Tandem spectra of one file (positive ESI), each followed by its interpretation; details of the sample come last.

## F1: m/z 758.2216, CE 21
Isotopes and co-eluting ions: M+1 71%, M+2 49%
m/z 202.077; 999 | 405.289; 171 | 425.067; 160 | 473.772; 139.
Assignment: Likely siloxane background ion. A better scan would help confirm this. Confidence 0.93. RT 174 s.

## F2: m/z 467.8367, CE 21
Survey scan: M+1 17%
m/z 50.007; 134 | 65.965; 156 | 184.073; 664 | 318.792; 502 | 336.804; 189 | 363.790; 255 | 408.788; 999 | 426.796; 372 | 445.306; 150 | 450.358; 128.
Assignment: Likely inorganic or metal-containing ion. Confidence 0.80. RT 175 s.

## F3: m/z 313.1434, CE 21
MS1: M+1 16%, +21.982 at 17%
m/z 53.944; 138 | 80.948; 202 | 82.116; 160 | 82.945; 165 | 203.086; 999 (C16H11+) | 296.736; 157 | 309.102; 148.
Assignment: Best ion formula, uncertain: C19H21O4+. Confidence 0.74. RT 175 s.

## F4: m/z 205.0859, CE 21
m/z 57.070; 324 (C4H9+) | 58.015; 196 | 83.997; 181 | 149.023; 999 (C8H5O3+).
Assignment: Ion formula C12H13O3+; adduct and structure open. Confidence 1.00. RT 175 s.
Structure candidates for C12H14O4 [M+H-H2O]+, most likely first: Diethyl phthalate, CCOC(=O)c1ccccc1C(=O)OCC: 30% | Monobutyl phthalate, CCCCOC(=O)c1ccccc1C(=O)O: 6% | other: 64%

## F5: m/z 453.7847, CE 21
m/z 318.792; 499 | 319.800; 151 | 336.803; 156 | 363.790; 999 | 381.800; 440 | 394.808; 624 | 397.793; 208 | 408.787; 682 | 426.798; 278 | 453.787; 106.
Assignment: Likely inorganic or metal-containing ion. Confidence 0.80. RT 175 s.

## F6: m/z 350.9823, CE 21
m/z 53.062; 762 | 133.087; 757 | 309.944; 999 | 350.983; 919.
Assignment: Likely inorganic or metal-containing ion. A better scan would help confirm this. Confidence 0.78. RT 176 s.

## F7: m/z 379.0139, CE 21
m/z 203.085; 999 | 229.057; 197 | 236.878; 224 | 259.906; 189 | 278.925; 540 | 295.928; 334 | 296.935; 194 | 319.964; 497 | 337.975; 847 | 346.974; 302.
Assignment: Likely inorganic or metal-containing ion. Confidence 0.65. RT 176 s.

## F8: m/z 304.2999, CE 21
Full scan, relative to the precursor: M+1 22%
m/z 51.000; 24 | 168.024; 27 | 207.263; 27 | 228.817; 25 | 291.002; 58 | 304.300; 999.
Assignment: Best ion formula, uncertain: C21H38N+. RT 176 s.

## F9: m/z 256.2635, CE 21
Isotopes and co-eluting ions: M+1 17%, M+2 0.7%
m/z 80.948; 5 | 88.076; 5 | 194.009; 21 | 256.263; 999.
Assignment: Ion formula C16H34NO+; adduct and structure open. A better scan would help confirm this. RT 176 s.

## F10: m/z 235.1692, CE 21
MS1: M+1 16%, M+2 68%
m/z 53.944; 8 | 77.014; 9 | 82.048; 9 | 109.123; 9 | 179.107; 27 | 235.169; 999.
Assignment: Best ion formula, uncertain: C15H23O2+. RT 177 s.

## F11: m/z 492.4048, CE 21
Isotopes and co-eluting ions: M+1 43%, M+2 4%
m/z 74.899; 111 | 102.128; 999 (C6H16N+) | 405.159; 93 | 492.406; 112 (precursor).
Assignment: Best ion formula, uncertain: C30H54NO4+. A better scan would help confirm this. Confidence 0.87. RT 177 s.

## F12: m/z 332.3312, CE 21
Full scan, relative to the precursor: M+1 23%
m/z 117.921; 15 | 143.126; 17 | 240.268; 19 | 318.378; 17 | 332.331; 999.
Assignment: [M]+ of C23H42N; probably Benzyl-dimethyl-tetradecylammonium, CCCCCCCCCCCCCC[N+](C)(C)Cc1ccccc1 or a near isomer. RT 177 s.

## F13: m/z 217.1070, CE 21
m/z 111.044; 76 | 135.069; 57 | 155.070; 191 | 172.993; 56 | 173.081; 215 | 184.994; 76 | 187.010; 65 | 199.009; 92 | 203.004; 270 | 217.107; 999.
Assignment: Best ion formula, uncertain: C10H17O5+. This spectrum alone may not be enough to confirm it. The spectrum may be mixed. RT 177 s.

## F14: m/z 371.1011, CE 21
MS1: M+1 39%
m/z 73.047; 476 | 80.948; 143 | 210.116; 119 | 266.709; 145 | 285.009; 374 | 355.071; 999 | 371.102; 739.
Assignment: Likely siloxane background ion. Confidence 0.95. RT 177 s.

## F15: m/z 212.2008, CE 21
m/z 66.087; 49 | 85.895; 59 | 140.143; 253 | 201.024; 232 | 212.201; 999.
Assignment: C13H26NO+; most likely C13H25NO as [M+H]+. No structure assigned. RT 177 s.

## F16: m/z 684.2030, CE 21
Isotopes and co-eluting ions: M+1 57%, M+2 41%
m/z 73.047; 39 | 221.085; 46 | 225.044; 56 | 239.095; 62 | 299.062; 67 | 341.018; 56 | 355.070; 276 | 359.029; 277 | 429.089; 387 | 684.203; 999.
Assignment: Likely siloxane background ion. Confidence 0.95. RT 177 s.

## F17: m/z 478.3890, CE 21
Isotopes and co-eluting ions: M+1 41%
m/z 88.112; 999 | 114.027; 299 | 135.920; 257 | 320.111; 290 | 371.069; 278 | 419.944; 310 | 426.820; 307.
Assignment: Best ion formula, uncertain: C29H52NO4+. Some main peaks are unassigned, so the spectrum may be mixed. RT 178 s.

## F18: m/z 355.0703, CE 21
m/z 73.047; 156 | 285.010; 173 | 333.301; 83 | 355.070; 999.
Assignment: Likely siloxane background ion. A better scan would help confirm this. Confidence 0.93. RT 178 s.

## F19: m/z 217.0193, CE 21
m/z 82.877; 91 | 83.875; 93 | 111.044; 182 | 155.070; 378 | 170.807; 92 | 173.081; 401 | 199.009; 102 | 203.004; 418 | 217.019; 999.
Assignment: No annotation. The spectrum may be mixed. RT 178 s.

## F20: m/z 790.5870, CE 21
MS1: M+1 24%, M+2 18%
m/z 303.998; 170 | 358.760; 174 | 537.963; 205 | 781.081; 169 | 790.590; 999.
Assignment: Ion formula C39H84NO14+; adduct and structure open. A better scan would help confirm this. RT 179 s.

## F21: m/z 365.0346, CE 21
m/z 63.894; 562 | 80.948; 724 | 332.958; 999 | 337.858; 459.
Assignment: Likely inorganic or metal-containing ion. Confidence 0.65. RT 179 s.

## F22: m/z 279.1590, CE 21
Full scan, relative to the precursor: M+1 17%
m/z 57.070; 188 (C4H9+) | 75.043; 65 (C3H7O2+) | 108.085; 76 | 149.023; 999 (C8H5O3+) | 167.034; 259 (C8H7O4+) | 186.157; 69 | 197.069; 68 | 279.158; 104 (precursor).
Assignment: Tentatively MEHP, CCCCC(CC)COC(=O)c1ccccc1C(=O)O (C16H22O4, [M+H]+). Likely class: Benzene and substituted derivatives. Confidence 0.65. RT 179 s.
Structure candidates for C16H22O4 [M+H]+, most likely first: MEHP, CCCCC(CC)COC(=O)c1ccccc1C(=O)O: 65% | Octyl hydrogen phthalate, CCCCCCCCOC(=O)c1ccccc1C(=O)O: 4% | other: 31%

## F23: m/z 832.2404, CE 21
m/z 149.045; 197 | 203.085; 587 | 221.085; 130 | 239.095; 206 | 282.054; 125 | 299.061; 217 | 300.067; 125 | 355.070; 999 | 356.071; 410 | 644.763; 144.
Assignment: Likely siloxane background ion. A better scan would help confirm this. Confidence 0.93. RT 179 s.

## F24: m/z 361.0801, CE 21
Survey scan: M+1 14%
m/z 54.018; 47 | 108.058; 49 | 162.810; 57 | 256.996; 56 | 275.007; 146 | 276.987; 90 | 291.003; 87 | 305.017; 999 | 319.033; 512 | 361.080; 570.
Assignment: Likely metal adduct ion. Confidence 0.75. RT 180 s.

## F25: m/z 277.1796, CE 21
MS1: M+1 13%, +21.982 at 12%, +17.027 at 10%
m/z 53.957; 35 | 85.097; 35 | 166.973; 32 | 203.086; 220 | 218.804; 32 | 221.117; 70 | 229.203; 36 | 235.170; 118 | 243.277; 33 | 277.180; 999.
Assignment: Ion formula C17H25O3+; adduct and structure open. A better scan would help confirm this. RT 180 s.

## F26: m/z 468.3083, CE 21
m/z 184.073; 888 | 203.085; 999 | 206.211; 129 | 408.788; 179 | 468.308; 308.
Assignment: Ion formula C22H47NO7P+; adduct and structure open. RT 180 s.

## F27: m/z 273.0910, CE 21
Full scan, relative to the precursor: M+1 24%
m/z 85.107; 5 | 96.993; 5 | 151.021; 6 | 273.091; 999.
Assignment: Best ion formula, uncertain: C19H13O2+. A better scan would help confirm this. RT 180 s.

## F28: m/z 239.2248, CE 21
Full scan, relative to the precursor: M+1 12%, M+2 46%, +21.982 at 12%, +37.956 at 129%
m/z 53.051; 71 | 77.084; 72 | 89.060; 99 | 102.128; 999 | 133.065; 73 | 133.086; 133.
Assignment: No confident match or formula. RT 181 s.

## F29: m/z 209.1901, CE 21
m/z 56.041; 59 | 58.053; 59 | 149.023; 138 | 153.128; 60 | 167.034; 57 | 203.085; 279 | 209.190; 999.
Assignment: Best ion formula, uncertain: C14H25O+. A better scan would help confirm this. The spectrum may be mixed. RT 181 s.

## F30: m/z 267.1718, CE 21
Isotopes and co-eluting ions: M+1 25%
m/z 95.112; 229 | 98.984; 999 (H4O4P+) | 135.046; 217 | 182.788; 264 | 207.770; 253 | 267.174; 430 (precursor).
Assignment: Best ion formula, uncertain: C12H28O4P+. Likely class: Organic phosphoric acids and derivatives. Confidence 0.60. RT 181 s.
Structure candidates for C12H27O4P [M+H]+, most likely first: Tributyl phosphate, CCCCOP(=O)(OCCCC)OCCCC: 30% | other: 70%

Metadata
Organism: Homo sapiens; human cytomegalovirus
Instrument: Thermo Orbitrap Exploris 240
This injection: material: cultured primary fibroblast cells; strain: primary human foreskin fibroblasts (HFF); treatment: HCMV infection with vehicle (water); method: positive mode, reversed phase C18; time: 72 hours post infection; dna synthesis inhibtor: H20 Time
Dataset: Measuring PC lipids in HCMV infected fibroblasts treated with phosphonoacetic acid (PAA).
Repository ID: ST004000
